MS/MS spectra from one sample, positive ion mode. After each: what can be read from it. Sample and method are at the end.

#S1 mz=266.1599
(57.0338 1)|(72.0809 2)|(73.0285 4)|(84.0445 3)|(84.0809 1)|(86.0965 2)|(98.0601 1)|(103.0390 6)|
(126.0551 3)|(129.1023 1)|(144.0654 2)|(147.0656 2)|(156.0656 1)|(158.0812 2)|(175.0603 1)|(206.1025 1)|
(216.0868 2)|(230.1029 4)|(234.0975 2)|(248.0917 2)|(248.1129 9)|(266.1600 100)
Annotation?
Best ion formula, uncertain: C11H24NO6+. This spectrum alone may not be enough to confirm it. (p = 0.59). RT = 393 s.
Peaks:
  266.1600: precursor
  206.1025: C8H16NO5+
  147.0656: C6H11O4+
  144.0654: C6H10NO3+
  126.0551: C6H8NO2+
  103.0390: C4H7O3+
  98.0601: C5H8NO+
  86.0965: C5H12N+
  84.0809: C5H10N+
  84.0445: C4H6NO+
  73.0285: C3H5O2+
  72.0809: C4H10N+
  57.0338: C3H5O+

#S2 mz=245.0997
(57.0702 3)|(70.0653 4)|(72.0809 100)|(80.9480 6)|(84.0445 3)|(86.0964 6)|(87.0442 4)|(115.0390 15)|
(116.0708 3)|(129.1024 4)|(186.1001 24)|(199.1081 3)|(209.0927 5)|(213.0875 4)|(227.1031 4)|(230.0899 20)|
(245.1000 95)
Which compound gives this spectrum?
By mass alone: 86.0964 C5H12N+, 72.0809 C4H10N+. RT = 393 s

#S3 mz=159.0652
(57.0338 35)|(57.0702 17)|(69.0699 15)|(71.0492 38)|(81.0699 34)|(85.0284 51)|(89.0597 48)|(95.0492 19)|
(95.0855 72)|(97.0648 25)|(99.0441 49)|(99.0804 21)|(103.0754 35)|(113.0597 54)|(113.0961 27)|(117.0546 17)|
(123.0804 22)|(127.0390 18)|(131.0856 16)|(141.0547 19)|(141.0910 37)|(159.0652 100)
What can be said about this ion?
Composition C7H11O4+; not identified further. (p = 1.00). RT = 394 s.
Peaks:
  159.0652: precursor
  141.0547: C7H9O3+
  127.0390: C6H7O3+
  117.0546: C5H9O3+
  113.0597: C6H9O2+
  103.0754: C5H11O2+
  99.0441: C5H7O2+
  97.0648: C6H9O+
  95.0492: C6H7O+
  89.0597: C4H9O2+
  85.0284: C4H5O2+
  81.0699: C6H9+
  71.0492: C4H7O+
  69.0699: C5H9+
  57.0702: C4H9+
  57.0338: C3H5O+

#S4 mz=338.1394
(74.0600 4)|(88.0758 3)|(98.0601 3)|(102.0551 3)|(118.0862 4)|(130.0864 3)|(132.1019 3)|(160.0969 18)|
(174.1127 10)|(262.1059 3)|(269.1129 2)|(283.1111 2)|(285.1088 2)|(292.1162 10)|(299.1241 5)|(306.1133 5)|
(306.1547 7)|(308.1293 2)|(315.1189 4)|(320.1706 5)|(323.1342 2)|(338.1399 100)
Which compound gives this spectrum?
Losses from the precursor: CH2O to 308.1293, CH4O to 306.1133. By mass alone: 174.1127 C8H16NO3+, 160.0969 C7H14NO3+, 132.1019 C6H14NO2+, 130.0864 C6H12NO2+, 118.0862 C5H12NO2+, 102.0551 C4H8NO2+, 98.0601 C5H8NO+, 88.0758 C4H10NO+, 74.0600 C3H8NO+. RT = 395 s

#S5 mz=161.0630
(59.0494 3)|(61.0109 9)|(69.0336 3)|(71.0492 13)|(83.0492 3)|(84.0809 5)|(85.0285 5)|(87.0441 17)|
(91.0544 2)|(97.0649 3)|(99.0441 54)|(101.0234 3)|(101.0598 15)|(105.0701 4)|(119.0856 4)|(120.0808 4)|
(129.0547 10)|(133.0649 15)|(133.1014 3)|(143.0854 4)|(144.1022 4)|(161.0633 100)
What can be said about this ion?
Best ion formula, uncertain: C7H13O2S+. This spectrum alone may not be enough to confirm it. (p = 0.70). RT = 396 s.
Peaks:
  161.0633: precursor
  101.0598: C5H9O2+
  99.0441: C5H7O2+
  97.0649: C6H9O+
  91.0544: C7H7+
  87.0441: C4H7O2+
  85.0285: C4H5O2+
  83.0492: C5H7O+
  71.0492: C4H7O+
  69.0336: C4H5O+
  61.0109: C2H5S+
  59.0494: C3H7O+

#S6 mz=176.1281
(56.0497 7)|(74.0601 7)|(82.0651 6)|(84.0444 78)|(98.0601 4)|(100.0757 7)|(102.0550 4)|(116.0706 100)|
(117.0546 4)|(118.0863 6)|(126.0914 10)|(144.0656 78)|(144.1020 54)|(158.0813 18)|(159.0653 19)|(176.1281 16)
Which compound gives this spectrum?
Ion C8H18NO3+, likely [M+H]+ of C8H17NO3; structure open. (p = 0.87). RT = 396 s.
Peaks:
  176.1281: precursor
  144.1020: C7H14NO2+
  126.0914: C7H12NO+
  118.0863: C5H12NO2+
  117.0546: C5H9O3+
  116.0706: C5H10NO2+
  102.0550: C4H8NO2+
  100.0757: C5H10NO+
  84.0444: C4H6NO+
  82.0651: C5H8N+
  74.0601: C3H8NO+
  56.0497: C3H6N+

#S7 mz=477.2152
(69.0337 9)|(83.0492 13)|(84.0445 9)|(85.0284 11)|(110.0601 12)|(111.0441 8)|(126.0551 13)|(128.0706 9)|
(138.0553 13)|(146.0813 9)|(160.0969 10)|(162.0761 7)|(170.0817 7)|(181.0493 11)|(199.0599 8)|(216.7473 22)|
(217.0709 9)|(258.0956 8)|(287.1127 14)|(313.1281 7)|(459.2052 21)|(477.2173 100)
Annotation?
Losses from the precursor: H2O to 459.2052. By mass alone: 170.0817 C8H12NO3+, 162.0761 C6H12NO4+, 160.0969 C7H14NO3+, 146.0813 C6H12NO3+, 138.0553 C7H8NO2+, 128.0706 C6H10NO2+, 126.0551 C6H8NO2+, 111.0441 C6H7O2+, 110.0601 C6H8NO+, 85.0284 C4H5O2+, 84.0445 C4H6NO+, 83.0492 C5H7O+, 69.0337 C4H5O+. Often a marker: 84.0445 (glutamate or glutamine fragment); isomers are possible. RT = 397 s

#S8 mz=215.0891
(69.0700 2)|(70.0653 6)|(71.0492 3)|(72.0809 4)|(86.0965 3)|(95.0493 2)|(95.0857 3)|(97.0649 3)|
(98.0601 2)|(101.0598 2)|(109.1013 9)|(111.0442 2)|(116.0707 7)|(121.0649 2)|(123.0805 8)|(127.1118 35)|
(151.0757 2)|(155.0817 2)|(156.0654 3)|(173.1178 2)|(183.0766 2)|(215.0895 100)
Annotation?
By mass alone: 156.0654 C7H10NO3+, 155.0817 C7H11N2O2+, 101.0598 C5H9O2+, 98.0601 C5H8NO+, 72.0809 C4H10N+, 71.0492 C4H7O+, 70.0653 C4H8N+, 69.0700 C5H9+. Often a marker: 70.0653 (proline immonium); isomers are possible. RT = 398 s

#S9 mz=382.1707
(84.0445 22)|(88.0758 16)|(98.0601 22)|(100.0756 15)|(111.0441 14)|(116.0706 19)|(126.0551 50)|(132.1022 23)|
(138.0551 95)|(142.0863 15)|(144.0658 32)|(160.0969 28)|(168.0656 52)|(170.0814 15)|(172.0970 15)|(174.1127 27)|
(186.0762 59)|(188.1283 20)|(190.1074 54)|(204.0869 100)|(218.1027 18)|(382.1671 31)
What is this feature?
Tentatively alpha-Fucp-(1->3)-GlcpNAcOMe, COC1OC(CO)C(O)C(OC2OC(C)C(O)C(O)C2O)C1NC(C)=O or a related isomer (C15H27NO10, [M+H]+). Likely class: Organooxygen compounds. (p = 0.50). RT = 399 s.
Peaks:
  382.1671: precursor
  218.1027: C9H16NO5+
  204.0869: C8H14NO5+
  190.1074: C8H16NO4+
  188.1283: C9H18NO3+
  186.0762: C8H12NO4+
  174.1127: C8H16NO3+
  172.0970: C8H14NO3+
  170.0814: C8H12NO3+
  168.0656: C8H10NO3+
  160.0969: C7H14NO3+
  144.0658: C6H10NO3+
  142.0863: C7H12NO2+
  138.0551: C7H8NO2+
  132.1022: C6H14NO2+
  126.0551: C6H8NO2+
  116.0706: C5H10NO2+
  111.0441: C6H7O2+
  100.0756: C5H10NO+
  98.0601: C5H8NO+
  88.0758: C4H10NO+
  84.0445: C4H6NO+

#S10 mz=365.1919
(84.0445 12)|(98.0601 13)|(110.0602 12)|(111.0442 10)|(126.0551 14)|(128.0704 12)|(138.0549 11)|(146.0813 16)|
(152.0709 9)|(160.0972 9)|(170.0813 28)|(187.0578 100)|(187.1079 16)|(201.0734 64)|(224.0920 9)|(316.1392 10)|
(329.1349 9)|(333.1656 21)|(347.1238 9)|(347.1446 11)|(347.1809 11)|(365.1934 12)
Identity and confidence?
Losses from the precursor: H2O to 347.1809, CH4O to 333.1656. By mass alone: 170.0813 C8H12NO3+, 160.0972 C7H14NO3+, 152.0709 C8H10NO2+, 146.0813 C6H12NO3+, 138.0549 C7H8NO2+, 128.0704 C6H10NO2+, 126.0551 C6H8NO2+, 111.0442 C6H7O2+, 110.0602 C6H8NO+, 98.0601 C5H8NO+, 84.0445 C4H6NO+. RT = 399 s

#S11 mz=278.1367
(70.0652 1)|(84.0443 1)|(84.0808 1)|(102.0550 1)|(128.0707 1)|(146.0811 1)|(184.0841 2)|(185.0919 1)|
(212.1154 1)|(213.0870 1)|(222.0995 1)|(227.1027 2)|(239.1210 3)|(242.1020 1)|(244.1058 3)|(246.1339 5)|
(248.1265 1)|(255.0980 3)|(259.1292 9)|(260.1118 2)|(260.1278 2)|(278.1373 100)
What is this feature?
Losses from the precursor: CH2O to 248.1265. By mass alone: 146.0811 C6H12NO3+, 128.0707 C6H10NO2+, 102.0550 C4H8NO2+, 84.0808 C5H10N+, 84.0443 C4H6NO+, 70.0652 C4H8N+. RT = 400 s

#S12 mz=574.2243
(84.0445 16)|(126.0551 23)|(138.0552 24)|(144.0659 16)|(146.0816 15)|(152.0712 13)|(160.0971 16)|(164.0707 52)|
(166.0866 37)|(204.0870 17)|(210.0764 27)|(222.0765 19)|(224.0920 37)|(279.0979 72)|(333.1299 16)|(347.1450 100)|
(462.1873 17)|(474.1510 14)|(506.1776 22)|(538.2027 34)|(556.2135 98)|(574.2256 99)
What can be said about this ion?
Tentative formulas, best first: C24H36N3O13+, score 0.55. If right, neutral C24H35N3O13, [M+H]+. Assuming C24H36N3O13+: fragment formulas: 556.2135 C24H34N3O12+, 538.2027 C24H32N3O11+, 506.1776 C23H28N3O10+, 474.1510 C22H24N3O9+, 462.1873 C22H28N3O8+, 347.1450 C14H23N2O8+, 333.1299 C13H21N2O8+, 279.0979 C13H15N2O5+, 224.0920 C11H14NO4+, 222.0765 C11H12NO4+, 210.0764 C10H12NO4+, 204.0870 C8H14NO5+, 166.0866 C9H12NO2+, 164.0707 C9H10NO2+, 160.0971 C7H14NO3+, 152.0712 C8H10NO2+, 146.0816 C6H12NO3+, 144.0659 C6H10NO3+, 138.0552 C7H8NO2+, 126.0551 C6H8NO2+, 84.0445 C4H6NO+. Losses from the precursor: H2O to 556.2135, 2 H2O to 538.2027. RT = 401 s

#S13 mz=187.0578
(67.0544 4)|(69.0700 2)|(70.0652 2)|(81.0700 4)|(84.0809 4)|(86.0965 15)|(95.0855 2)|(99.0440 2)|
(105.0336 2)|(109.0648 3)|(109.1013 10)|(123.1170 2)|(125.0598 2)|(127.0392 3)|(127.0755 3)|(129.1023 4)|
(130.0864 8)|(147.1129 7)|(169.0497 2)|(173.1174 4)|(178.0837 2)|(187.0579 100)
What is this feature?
Unassigned. RT = 402 s

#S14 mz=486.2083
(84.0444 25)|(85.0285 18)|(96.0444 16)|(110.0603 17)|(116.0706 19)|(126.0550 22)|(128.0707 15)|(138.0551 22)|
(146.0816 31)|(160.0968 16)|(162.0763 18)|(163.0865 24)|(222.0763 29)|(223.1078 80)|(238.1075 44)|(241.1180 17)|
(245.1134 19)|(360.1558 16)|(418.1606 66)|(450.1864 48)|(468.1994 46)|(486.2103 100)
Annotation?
Tentative formulas, best first: C21H32N3O10+, score 0.41. Losses from the precursor: 2 H2O to 450.1864. By mass alone: 163.0865 C9H11N2O+, 162.0763 C6H12NO4+, 160.0968 C7H14NO3+, 146.0816 C6H12NO3+, 138.0551 C7H8NO2+, 128.0707 C6H10NO2+, 126.0550 C6H8NO2+, 116.0706 C5H10NO2+, 110.0603 C6H8NO+, 96.0444 C5H6NO+, 85.0285 C4H5O2+, 84.0444 C4H6NO+. Often a marker: 84.0444 (glutamate or glutamine fragment); isomers are possible. RT = 403 s

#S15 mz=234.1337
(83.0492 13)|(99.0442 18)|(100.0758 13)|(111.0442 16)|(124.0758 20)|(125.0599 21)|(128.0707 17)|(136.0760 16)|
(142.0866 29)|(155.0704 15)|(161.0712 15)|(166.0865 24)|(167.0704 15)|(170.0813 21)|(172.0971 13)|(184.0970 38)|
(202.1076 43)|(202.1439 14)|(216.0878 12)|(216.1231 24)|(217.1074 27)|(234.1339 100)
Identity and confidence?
Ion C10H20NO5+, likely [M+H]+ of C10H19NO5; structure open. (p = 0.86). RT = 403 s.
Peaks:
  234.1339: precursor
  217.1074: C10H17O5+
  216.1231: C10H18NO4+
  202.1076: C9H16NO4+
  184.0970: C9H14NO3+
  172.0971: C8H14NO3+
  170.0813: C8H12NO3+
  167.0704: C9H11O3+
  166.0865: C9H12NO2+
  155.0704: C8H11O3+
  142.0866: C7H12NO2+
  136.0760: C8H10NO+
  128.0707: C6H10NO2+
  125.0599: C7H9O2+
  124.0758: C7H10NO+
  111.0442: C6H7O2+
  100.0758: C5H10NO+
  99.0442: C5H7O2+
  83.0492: C5H7O+

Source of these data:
Listed for the study as a whole: Synechococcus, environmental samples
Acquired on: Q Exactive HF
Preparation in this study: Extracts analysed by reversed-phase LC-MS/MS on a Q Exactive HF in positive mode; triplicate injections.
This injection: method: positive mode LC-MS/MS, Q Exactive HF; material: marine dissolved organic matter
Study: DOM Interlab-LCMS 2021 - Lab24
Keywords: InterLab Study, DOM
